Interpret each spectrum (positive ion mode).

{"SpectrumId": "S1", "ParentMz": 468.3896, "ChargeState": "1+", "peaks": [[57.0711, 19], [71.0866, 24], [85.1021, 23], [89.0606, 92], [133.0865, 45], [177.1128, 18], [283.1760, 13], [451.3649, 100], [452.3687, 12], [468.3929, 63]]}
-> By mass alone: 133.0865 C6H13O3+, 89.0606 C4H9O2+, 85.1021 C6H13+, 71.0866 C5H11+. Possible markers: 133.0865 (polyethylene glycol unit), 89.0606 (polyethylene glycol unit). No formula scored well. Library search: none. Retention 1.2 min.

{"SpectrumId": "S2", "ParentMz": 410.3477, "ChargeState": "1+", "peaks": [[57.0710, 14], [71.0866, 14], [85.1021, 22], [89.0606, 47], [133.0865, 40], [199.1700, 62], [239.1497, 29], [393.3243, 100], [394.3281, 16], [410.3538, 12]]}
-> By mass alone: 133.0865 C6H13O3+, 89.0606 C4H9O2+, 85.1021 C6H13+, 71.0866 C5H11+. Possible markers: 133.0865 (polyethylene glycol unit), 89.0606 (polyethylene glycol unit). No formula scored well. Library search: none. Retention 1.2 min.

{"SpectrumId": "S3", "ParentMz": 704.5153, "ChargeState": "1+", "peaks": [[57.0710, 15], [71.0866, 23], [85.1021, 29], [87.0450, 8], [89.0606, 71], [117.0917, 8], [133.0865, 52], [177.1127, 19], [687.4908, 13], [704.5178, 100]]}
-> By mass alone: 133.0865 C6H13O3+, 117.0917 C6H13O2+, 89.0606 C4H9O2+, 87.0450 C4H7O2+, 85.1021 C6H13+, 71.0866 C5H11+. Possible markers: 133.0865 (polyethylene glycol unit), 89.0606 (polyethylene glycol unit). No formula scored well. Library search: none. Retention 1.3 min.

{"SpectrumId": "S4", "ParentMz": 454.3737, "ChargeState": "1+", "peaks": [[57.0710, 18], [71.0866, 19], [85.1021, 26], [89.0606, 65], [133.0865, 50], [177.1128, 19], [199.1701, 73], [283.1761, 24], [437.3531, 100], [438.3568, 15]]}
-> By mass alone: 133.0865 C6H13O3+, 89.0606 C4H9O2+, 85.1021 C6H13+, 71.0866 C5H11+. Possible markers: 133.0865 (polyethylene glycol unit), 89.0606 (polyethylene glycol unit). No formula scored well. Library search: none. Retention 1.3 min.

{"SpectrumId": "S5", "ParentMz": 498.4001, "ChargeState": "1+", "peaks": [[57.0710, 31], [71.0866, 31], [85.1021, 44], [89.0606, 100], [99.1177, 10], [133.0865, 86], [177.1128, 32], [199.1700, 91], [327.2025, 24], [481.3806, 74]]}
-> By mass alone: 133.0865 C6H13O3+, 99.1177 C7H15+, 89.0606 C4H9O2+, 85.1021 C6H13+, 71.0866 C5H11+. Possible markers: 133.0865 (polyethylene glycol unit), 89.0606 (polyethylene glycol unit). No formula scored well. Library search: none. Retention 1.3 min.

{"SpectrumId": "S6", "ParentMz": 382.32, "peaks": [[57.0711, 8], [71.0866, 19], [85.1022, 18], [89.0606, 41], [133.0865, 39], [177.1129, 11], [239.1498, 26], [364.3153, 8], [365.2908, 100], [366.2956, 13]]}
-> By mass alone: 133.0865 C6H13O3+, 89.0606 C4H9O2+, 85.1022 C6H13+, 71.0866 C5H11+. Possible markers: 133.0865 (polyethylene glycol unit), 89.0606 (polyethylene glycol unit). No formula scored well. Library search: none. Retention 1.3 min.

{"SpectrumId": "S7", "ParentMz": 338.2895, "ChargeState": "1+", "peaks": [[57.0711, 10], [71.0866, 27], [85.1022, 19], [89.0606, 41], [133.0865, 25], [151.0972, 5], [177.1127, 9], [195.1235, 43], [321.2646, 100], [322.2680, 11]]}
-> By mass alone: 133.0865 C6H13O3+, 89.0606 C4H9O2+, 85.1022 C6H13+, 71.0866 C5H11+. Possible markers: 133.0865 (polyethylene glycol unit), 89.0606 (polyethylene glycol unit). No formula scored well. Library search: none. Retention 1.3 min.

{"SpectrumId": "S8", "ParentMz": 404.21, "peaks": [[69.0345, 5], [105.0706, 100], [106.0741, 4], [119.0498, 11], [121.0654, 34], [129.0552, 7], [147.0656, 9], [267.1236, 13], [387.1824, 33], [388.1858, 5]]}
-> By mass alone: 129.0552 C6H9O3+, 121.0654 C8H9O+, 105.0706 C8H9+, 69.0345 C4H5O+. No formula scored well. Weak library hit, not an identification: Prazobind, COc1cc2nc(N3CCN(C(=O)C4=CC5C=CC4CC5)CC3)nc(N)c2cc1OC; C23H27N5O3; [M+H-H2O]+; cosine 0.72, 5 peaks. Retention 1.3 min.

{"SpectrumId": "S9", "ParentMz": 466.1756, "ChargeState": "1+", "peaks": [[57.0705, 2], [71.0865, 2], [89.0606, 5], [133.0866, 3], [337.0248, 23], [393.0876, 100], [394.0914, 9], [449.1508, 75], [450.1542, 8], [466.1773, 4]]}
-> No formula scored well. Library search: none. Retention 1.3 min.

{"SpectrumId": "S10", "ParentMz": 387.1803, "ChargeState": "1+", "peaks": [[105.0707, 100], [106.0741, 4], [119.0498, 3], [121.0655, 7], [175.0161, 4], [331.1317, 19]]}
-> By mass alone: 121.0655 C8H9O+, 105.0707 C8H9+. No formula scored well. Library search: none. Retention 1.3 min.

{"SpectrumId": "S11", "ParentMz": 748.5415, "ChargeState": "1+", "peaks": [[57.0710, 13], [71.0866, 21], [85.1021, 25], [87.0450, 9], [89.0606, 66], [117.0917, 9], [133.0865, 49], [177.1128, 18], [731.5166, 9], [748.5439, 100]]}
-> By mass alone: 133.0865 C6H13O3+, 117.0917 C6H13O2+, 89.0606 C4H9O2+, 87.0450 C4H7O2+, 85.1021 C6H13+, 71.0866 C5H11+. Possible markers: 133.0865 (polyethylene glycol unit), 89.0606 (polyethylene glycol unit). No formula scored well. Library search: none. Retention 1.3 min.

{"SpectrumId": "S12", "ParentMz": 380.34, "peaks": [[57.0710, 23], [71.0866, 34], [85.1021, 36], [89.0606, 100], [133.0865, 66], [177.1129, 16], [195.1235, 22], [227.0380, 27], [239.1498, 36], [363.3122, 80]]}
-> By mass alone: 133.0865 C6H13O3+, 89.0606 C4H9O2+, 85.1021 C6H13+, 71.0866 C5H11+. Possible markers: 133.0865 (polyethylene glycol unit), 89.0606 (polyethylene glycol unit). No formula scored well. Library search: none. Retention 1.3 min.

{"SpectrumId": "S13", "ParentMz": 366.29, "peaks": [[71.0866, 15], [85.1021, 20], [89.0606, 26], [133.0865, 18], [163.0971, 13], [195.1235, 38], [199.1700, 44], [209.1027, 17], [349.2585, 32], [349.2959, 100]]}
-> By mass alone: 133.0865 C6H13O3+, 89.0606 C4H9O2+, 85.1021 C6H13+, 71.0866 C5H11+. Possible markers: 133.0865 (polyethylene glycol unit), 89.0606 (polyethylene glycol unit). No formula scored well. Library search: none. Retention 1.3 min.

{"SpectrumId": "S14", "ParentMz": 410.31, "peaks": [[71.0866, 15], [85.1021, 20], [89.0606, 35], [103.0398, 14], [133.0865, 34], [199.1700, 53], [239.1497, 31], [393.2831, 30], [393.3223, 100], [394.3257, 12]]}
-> By mass alone: 133.0865 C6H13O3+, 103.0398 C4H7O3+, 89.0606 C4H9O2+, 85.1021 C6H13+, 71.0866 C5H11+. Possible markers: 133.0865 (polyethylene glycol unit), 89.0606 (polyethylene glycol unit). No formula scored well. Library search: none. Retention 1.3 min.

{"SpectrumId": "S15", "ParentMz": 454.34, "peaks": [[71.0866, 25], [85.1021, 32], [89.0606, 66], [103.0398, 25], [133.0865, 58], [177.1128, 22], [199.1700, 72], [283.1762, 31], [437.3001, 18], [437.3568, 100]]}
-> By mass alone: 133.0865 C6H13O3+, 103.0398 C4H7O3+, 89.0606 C4H9O2+, 85.1021 C6H13+, 71.0866 C5H11+. Possible markers: 133.0865 (polyethylene glycol unit), 89.0606 (polyethylene glycol unit). No formula scored well. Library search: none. Retention 1.3 min.

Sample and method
Organism: Avena barbata
Acquired on: Q Exactive
Preparation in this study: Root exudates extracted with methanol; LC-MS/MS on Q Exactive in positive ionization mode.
Sample metadata: method: positive mode, MS/MS, Q Exactive; material: root exudate; time: 9 weeks; extract: methanol; setting: hydroponic culture
Project: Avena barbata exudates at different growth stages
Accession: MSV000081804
